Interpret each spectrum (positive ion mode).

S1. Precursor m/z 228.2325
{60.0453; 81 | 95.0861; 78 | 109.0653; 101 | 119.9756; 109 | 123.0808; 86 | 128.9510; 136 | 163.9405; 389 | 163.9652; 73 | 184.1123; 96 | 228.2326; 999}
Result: No confident formula. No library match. Observed at 3083 s.

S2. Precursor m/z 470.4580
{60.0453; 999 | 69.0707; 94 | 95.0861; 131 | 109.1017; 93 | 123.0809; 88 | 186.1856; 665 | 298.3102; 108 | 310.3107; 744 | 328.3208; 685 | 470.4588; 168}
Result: Fragments with one fitting formula: 123.0809 C8H11O+, 109.1017 C8H13+, 95.0861 C7H11+. No confident formula. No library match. Observed at 3087 s.

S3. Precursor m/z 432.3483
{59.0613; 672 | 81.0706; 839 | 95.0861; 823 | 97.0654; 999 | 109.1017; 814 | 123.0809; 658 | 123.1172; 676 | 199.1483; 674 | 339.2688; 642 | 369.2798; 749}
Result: Fragments with one fitting formula: 123.1172 C9H15+, 123.0809 C8H11O+, 109.1017 C8H13+, 97.0654 C6H9O+, 95.0861 C7H11+. No confident formula. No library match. Observed at 3057 s.

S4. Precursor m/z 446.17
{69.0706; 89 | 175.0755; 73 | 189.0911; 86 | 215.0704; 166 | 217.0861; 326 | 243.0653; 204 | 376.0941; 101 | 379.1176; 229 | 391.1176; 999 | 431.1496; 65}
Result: Likely metal adduct ion. Observed at 3202 s.

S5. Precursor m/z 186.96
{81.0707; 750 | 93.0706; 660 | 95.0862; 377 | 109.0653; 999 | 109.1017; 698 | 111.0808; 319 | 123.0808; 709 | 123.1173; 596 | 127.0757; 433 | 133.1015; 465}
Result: No confident formula. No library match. Observed at 3142 s.

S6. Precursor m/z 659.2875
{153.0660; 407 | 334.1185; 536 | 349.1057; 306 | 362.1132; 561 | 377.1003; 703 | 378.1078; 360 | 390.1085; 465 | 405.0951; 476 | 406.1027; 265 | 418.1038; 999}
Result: Fragments with one fitting formula: 153.0660 C7H9N2O2+. No confident formula. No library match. Observed at 3051 s.

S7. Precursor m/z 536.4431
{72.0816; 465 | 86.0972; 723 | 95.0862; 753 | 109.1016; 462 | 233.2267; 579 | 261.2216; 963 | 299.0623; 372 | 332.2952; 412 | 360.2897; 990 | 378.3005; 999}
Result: Fragments with one fitting formula: 109.1016 C8H13+, 95.0862 C7H11+. No confident formula. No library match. Observed at 3250 s.

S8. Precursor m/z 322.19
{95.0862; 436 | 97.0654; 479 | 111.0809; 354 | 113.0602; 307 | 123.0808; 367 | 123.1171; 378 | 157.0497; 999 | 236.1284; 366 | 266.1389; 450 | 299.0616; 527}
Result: Fragments with one fitting formula: 123.1171 C9H15+, 123.0808 C8H11O+, 113.0602 C6H9O2+, 111.0809 C7H11O+, 97.0654 C6H9O+, 95.0862 C7H11+. No confident formula. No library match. Observed at 3217 s.

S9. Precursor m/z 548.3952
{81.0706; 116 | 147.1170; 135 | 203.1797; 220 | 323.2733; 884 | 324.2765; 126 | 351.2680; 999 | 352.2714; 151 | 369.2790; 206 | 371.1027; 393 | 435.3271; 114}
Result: Fragments with one fitting formula: 147.1170 C11H15+. No confident formula. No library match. Observed at 3106 s.

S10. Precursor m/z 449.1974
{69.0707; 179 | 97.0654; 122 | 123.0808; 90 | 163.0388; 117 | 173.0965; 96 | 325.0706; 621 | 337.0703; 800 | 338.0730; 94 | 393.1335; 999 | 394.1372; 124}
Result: Fragments with one fitting formula: 123.0808 C8H11O+, 97.0654 C6H9O+. No confident formula. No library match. Observed at 3099 s.

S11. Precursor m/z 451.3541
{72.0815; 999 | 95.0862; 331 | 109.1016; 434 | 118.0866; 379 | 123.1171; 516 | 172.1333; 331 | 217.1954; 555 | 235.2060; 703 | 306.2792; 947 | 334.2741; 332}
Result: Fragments with one fitting formula: 172.1333 C9H18NO2+, 123.1171 C9H15+, 118.0866 C5H12NO2+, 109.1016 C8H13+, 95.0862 C7H11+. No confident formula. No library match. Observed at 3078 s.

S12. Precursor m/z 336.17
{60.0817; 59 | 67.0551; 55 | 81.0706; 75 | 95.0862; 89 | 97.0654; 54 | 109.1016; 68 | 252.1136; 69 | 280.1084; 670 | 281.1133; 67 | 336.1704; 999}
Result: Fragments with one fitting formula: 109.1016 C8H13+, 97.0654 C6H9O+, 95.0862 C7H11+. No confident formula. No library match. Observed at 3201 s.

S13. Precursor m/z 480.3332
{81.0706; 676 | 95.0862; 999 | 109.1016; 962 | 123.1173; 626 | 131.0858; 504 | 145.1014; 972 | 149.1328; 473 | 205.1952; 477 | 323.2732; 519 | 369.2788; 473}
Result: Fragments with one fitting formula: 149.1328 C11H17+, 145.1014 C11H13+, 131.0858 C10H11+, 123.1173 C9H15+, 109.1016 C8H13+, 95.0862 C7H11+. No confident formula. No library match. Observed at 3158 s.

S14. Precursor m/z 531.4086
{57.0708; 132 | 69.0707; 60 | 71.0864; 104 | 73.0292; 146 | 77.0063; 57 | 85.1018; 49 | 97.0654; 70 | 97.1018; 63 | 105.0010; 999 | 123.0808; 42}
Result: Fragments with one fitting formula: 97.1018 C7H13+, 97.0654 C6H9O+. No confident formula. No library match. Observed at 3184 s.

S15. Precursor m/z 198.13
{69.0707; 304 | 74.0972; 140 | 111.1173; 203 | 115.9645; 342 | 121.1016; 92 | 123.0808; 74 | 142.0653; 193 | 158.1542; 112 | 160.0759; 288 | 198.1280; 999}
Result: Fragments with one fitting formula: 121.1016 C9H13+, 111.1173 C8H15+. No confident formula. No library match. Observed at 3119 s.

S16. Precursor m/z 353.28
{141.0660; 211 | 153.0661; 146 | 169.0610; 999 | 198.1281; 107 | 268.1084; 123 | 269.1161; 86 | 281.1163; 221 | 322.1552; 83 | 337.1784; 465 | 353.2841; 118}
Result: Fragments with one fitting formula: 169.0610 C7H9N2O3+, 153.0661 C7H9N2O2+, 141.0660 C6H9N2O2+. No confident formula. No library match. Observed at 3221 s.

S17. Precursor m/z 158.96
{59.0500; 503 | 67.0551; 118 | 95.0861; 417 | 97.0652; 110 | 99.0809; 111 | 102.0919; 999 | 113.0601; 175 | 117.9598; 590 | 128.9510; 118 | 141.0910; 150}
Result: No confident formula. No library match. Observed at 3141 s.

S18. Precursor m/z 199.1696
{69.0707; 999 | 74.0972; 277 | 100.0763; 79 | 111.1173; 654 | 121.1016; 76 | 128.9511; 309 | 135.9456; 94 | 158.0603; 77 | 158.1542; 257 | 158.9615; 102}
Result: Fragments with one fitting formula: 158.1542 C9H20NO+, 111.1173 C8H15+. No confident formula. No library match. Observed at 3111 s.

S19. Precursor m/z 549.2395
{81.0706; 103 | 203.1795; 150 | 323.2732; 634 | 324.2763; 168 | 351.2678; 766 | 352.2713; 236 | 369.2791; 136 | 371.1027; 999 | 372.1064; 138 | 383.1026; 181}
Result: No confident formula. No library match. Observed at 3104 s.

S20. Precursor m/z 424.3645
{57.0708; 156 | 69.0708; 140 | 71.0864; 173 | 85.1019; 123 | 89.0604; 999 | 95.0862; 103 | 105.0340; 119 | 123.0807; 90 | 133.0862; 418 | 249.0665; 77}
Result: Fragments with one fitting formula: 133.0862 C6H13O3+, 123.0807 C8H11O+. Often a marker: 133.0862 (polyethylene glycol unit); isomers are possible. No confident formula. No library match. Observed at 3058 s.

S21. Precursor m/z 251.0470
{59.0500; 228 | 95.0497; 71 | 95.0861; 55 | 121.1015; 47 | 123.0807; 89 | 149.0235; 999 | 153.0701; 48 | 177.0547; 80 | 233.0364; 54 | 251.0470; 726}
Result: Fragments with one fitting formula: 123.0807 C8H11O+, 95.0497 C6H7O+. No confident formula. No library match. Observed at 3211 s.

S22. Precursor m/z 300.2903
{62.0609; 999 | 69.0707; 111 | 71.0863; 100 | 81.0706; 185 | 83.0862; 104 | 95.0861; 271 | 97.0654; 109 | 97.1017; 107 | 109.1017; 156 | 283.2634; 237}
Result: Fragments with one fitting formula: 97.1017 C7H13+, 97.0654 C6H9O+, 95.0861 C7H11+. No confident formula. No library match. Observed at 3105 s.

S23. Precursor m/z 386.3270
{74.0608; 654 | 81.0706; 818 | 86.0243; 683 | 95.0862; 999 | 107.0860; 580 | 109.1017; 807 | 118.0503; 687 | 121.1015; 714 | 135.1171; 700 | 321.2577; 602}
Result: Fragments with one fitting formula: 135.1171 C10H15+, 121.1015 C9H13+, 118.0503 C4H8NO3+, 109.1017 C8H13+, 107.0860 C8H11+, 95.0862 C7H11+. No confident formula. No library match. Observed at 3268 s.

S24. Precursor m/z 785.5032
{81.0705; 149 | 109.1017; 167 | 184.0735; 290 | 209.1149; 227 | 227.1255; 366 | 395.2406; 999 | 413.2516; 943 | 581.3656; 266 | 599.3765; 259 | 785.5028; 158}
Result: Fragments with one fitting formula: 109.1017 C8H13+. No confident formula. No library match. Observed at 3132 s.

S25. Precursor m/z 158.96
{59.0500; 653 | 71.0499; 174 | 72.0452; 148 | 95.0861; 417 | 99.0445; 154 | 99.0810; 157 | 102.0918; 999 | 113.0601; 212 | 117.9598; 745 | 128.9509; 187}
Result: No confident formula. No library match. Observed at 3085 s.

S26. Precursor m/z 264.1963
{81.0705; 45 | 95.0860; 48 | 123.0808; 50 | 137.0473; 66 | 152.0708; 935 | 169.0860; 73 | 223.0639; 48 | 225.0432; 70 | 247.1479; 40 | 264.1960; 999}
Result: Fragments with one fitting formula: 152.0708 C8H10NO2+, 123.0808 C8H11O+, 95.0860 C7H11+. No confident formula. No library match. Observed at 3060 s.

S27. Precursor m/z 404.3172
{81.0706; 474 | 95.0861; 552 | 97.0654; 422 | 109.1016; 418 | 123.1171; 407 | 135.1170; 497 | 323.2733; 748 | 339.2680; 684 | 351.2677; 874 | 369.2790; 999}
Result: Fragments with one fitting formula: 135.1170 C10H15+, 123.1171 C9H15+, 109.1016 C8H13+, 97.0654 C6H9O+, 95.0861 C7H11+. No confident formula. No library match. Observed at 3075 s.

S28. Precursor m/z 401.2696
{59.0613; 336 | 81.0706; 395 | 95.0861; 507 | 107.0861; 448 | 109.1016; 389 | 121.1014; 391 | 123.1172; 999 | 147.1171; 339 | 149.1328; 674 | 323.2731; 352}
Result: Fragments with one fitting formula: 149.1328 C11H17+, 147.1171 C11H15+, 123.1172 C9H15+, 121.1014 C9H13+, 109.1016 C8H13+, 107.0861 C8H11+, 95.0861 C7H11+. No confident formula. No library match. Observed at 3069 s.

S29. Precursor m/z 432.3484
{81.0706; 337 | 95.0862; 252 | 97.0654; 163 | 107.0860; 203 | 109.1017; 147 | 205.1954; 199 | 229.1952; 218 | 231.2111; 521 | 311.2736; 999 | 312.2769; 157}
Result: Fragments with one fitting formula: 109.1017 C8H13+, 107.0860 C8H11+, 97.0654 C6H9O+, 95.0862 C7H11+. No confident formula. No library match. Observed at 3111 s.

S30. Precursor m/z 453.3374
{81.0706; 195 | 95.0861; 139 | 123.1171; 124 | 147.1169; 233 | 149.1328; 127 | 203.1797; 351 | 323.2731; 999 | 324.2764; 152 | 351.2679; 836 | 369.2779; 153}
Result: Fragments with one fitting formula: 149.1328 C11H17+, 147.1169 C11H15+, 123.1171 C9H15+, 95.0861 C7H11+. No confident formula. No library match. Observed at 3112 s.

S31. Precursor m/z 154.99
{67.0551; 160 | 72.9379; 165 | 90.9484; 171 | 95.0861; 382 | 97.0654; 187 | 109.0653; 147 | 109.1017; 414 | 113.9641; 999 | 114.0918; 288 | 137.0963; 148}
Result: No confident formula. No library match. Observed at 3064 s.

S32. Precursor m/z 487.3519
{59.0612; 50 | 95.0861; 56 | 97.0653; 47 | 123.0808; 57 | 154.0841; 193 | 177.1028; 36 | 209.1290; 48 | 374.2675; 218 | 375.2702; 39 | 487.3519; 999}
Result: Fragments with one fitting formula: 123.0808 C8H11O+, 97.0653 C6H9O+, 95.0861 C7H11+. No confident formula. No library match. Observed at 3226 s.

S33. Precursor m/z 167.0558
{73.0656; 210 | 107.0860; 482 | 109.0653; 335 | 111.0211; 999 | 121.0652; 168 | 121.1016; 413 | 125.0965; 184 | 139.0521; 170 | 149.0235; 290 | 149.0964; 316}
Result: No confident formula. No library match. Observed at 3232 s.

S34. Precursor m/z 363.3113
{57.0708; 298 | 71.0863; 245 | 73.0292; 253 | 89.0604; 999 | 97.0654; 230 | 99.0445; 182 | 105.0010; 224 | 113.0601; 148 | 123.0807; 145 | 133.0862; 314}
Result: Fragments with one fitting formula: 133.0862 C6H13O3+, 123.0807 C8H11O+, 113.0601 C6H9O2+, 99.0445 C5H7O2+, 97.0654 C6H9O+, 89.0604 C4H9O2+. Often a marker: 133.0862 (polyethylene glycol unit), 89.0604 (polyethylene glycol unit); isomers are possible. No confident formula. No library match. Observed at 3077 s.

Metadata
Source: Aspergillus terreus
Acquired on: Q Exactive
Project: FAC-MS A terreus
